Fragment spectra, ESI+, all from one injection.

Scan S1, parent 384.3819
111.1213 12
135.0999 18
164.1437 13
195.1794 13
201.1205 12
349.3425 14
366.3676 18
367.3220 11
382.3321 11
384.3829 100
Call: Best ion formula, uncertain: C24H50NO2+. A better scan would help confirm this. RT = 9.0 min

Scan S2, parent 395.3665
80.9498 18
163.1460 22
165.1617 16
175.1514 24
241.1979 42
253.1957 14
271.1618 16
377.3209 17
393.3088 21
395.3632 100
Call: Unknown. RT = 9.0 min

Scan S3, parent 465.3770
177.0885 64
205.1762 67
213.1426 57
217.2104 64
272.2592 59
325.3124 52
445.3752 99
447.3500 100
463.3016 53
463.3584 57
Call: Precursor loses HF to 445.3752. RT = 9.0 min

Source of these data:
Source: Homo sapiens
Mass spectrometer: maXis
Treatment: decomposition of donor body outdoors
Extract: 80% methanol
Method: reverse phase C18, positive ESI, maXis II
Material: skin swab
Clinical group: deceased
Title: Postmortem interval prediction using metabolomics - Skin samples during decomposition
